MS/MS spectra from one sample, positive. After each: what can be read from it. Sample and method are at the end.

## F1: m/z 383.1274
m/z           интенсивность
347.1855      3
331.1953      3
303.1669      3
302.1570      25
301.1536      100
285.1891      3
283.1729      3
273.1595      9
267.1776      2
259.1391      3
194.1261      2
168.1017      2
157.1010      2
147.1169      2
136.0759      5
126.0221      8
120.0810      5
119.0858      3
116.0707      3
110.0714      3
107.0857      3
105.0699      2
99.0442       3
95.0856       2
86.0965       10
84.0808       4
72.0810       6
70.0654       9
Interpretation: By mass alone: 86.0965 C5H12N+, 72.0810 C4H10N+, 70.0654 C4H8N+. Ranked ion formulas (unconfirmed): C17H23N2O6S+ 0.19. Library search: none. Elutes at 2.6 min.

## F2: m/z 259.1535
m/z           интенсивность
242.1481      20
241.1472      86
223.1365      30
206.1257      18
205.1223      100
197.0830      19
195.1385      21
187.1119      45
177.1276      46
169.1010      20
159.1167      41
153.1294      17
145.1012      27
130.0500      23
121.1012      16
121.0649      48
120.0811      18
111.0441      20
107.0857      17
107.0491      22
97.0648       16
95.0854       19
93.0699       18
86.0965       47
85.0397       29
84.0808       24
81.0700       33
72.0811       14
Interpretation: Neutral losses: 3 H2O to 205.1223, CH2O2 + H2O to 195.1385. By mass alone: 121.1012 C9H13+, 120.0811 C8H10N+, 107.0857 C8H11+, 95.0854 C7H11+, 93.0699 C7H9+, 86.0965 C5H12N+, 85.0397 C3H5N2O+, 84.0808 C5H10N+, 81.0700 C6H9+, 72.0811 C4H10N+. Often a marker: 120.0811 (phenylalanine immonium), 86.0965 (leucine or isoleucine immonium), 84.0808 (lysine or pipecolate immonium); isomers are possible. No confident formula. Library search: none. Elutes at 2.6 min.

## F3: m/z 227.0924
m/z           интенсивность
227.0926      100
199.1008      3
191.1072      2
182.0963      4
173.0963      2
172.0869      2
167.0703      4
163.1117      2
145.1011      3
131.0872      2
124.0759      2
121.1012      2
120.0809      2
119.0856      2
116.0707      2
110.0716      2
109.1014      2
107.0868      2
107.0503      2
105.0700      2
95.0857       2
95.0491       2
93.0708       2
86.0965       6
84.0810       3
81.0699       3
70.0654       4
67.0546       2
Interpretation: Neutral losses: C2H4O2 to 167.0703, C5H8O4 to 95.0491. By mass alone: 121.1012 C9H13+, 120.0809 C8H10N+, 119.0856 C9H11+, 116.0707 C5H10NO2+, 109.1014 C8H13+, 107.0503 C7H7O+, 105.0700 C8H9+, 95.0857 C7H11+, 93.0708 C7H9+, 84.0810 C5H10N+, 81.0699 C6H9+, 70.0654 C4H8N+, 67.0546 C5H7+. Often a marker: 120.0809 (phenylalanine immonium), 84.0810 (lysine or pipecolate immonium), 70.0654 (proline immonium); isomers are possible. No confident formula. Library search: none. Elutes at 2.6 min.

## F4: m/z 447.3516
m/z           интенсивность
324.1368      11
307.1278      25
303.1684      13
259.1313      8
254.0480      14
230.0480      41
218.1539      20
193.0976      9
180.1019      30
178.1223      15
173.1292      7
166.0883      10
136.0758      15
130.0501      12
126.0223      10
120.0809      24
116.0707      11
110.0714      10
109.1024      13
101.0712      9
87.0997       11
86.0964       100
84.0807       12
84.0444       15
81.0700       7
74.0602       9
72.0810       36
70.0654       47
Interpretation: By mass alone: 130.0501 C5H8NO3+, 120.0809 C8H10N+, 116.0707 C5H10NO2+, 101.0712 C4H9N2O+, 86.0964 C5H12N+, 84.0807 C5H10N+, 84.0444 C4H6NO+, 81.0700 C6H9+, 74.0602 C3H8NO+, 72.0810 C4H10N+, 70.0654 C4H8N+. Often a marker: 120.0809 (phenylalanine immonium), 86.0964 (leucine or isoleucine immonium), 70.0654 (proline immonium); isomers are possible. No confident formula. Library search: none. Elutes at 2.6 min.

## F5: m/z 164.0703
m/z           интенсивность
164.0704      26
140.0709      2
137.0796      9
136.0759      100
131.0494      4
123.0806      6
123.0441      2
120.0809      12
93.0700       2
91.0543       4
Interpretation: Tentatively Tyrosine, NC(Cc1ccc(O)cc1)C(=O)O or a related isomer (C9H11NO3, [M+H-H2O]+). Elutes at 2.6 min.
Chance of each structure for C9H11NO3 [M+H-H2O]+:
- Tyrosine, NC(Cc1ccc(O)cc1)C(=O)O, p=0.07
- 3-Hydroxyphenylalanine, NC(Cc1cccc(O)c1)C(=O)O, p=0.03
- not listed, p=0.90
Peaks:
- m/z 120.0809 C8H10N+
- m/z 136.0759 C8H10NO+
- m/z 164.0704 C9H10NO2+ (precursor)

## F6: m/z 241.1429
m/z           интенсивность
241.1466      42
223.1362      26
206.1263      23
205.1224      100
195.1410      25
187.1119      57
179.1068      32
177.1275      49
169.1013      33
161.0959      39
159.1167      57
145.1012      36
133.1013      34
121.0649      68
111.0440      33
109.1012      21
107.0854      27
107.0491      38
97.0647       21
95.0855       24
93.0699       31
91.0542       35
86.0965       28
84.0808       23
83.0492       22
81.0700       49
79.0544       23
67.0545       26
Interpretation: Neutral losses: 2 H2O to 205.1224, 3 H2O to 187.1119, CH2O2 + H2O to 177.1275, C6H10O4 to 95.0855. By mass alone: 133.1013 C10H13+, 109.1012 C8H13+, 107.0854 C8H11+, 95.0855 C7H11+, 93.0699 C7H9+, 91.0542 C7H7+, 86.0965 C5H12N+, 84.0808 C5H10N+, 81.0700 C6H9+, 79.0544 C6H7+, 67.0545 C5H7+. Often a marker: 91.0542 (benzyl or tropylium), 86.0965 (leucine or isoleucine immonium), 84.0808 (lysine or pipecolate immonium); isomers are possible. No confident formula. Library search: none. Elutes at 2.6 min.

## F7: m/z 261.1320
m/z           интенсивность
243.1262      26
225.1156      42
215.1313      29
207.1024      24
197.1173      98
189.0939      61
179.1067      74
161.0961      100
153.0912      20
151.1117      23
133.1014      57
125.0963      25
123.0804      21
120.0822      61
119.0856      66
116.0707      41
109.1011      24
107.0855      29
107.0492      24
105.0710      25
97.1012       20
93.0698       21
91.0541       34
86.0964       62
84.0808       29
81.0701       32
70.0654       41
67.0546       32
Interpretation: Neutral losses: CH2O2 + H2O to 197.1173, C6H12O6 to 81.0701. By mass alone: 133.1014 C10H13+, 119.0856 C9H11+, 116.0707 C5H10NO2+, 109.1011 C8H13+, 107.0855 C8H11+, 105.0710 C8H9+, 97.1012 C7H13+, 93.0698 C7H9+, 91.0541 C7H7+, 86.0964 C5H12N+, 84.0808 C5H10N+, 81.0701 C6H9+, 70.0654 C4H8N+, 67.0546 C5H7+. Often a marker: 91.0541 (benzyl or tropylium), 86.0964 (leucine or isoleucine immonium), 84.0808 (lysine or pipecolate immonium); isomers are possible. No confident formula. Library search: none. Elutes at 2.6 min.

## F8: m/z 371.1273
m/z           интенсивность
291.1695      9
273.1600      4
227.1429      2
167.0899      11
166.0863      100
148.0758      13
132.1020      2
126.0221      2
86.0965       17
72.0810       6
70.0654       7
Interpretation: By mass alone: 86.0965 C5H12N+, 72.0810 C4H10N+, 70.0654 C4H8N+. Often a marker: 86.0965 (leucine or isoleucine immonium); isomers are possible. Ranked ion formulas (unconfirmed): C16H23N2O6S+ 0.24. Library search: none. Elutes at 2.6 min.

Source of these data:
Sample origin: Mus musculus
Mass spectrometer: Q-Exactive
Preparation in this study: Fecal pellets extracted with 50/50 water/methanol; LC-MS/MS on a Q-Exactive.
Medium: high-fat diet
Genotype: LDLR knockout
Cage: 2
Treatment: intermittent hypoxia (IHH)
Setting: In chamber
Extract: 50/50 water/methanol
Material: feces
Dose: 8 weeks
Time: collection 13
Latitude and longitude as deposited: 32.84 N, 117.26 W
Title: Mouse Fecal Metabolites
Tags: Mouse, Fecal, Feces
Repository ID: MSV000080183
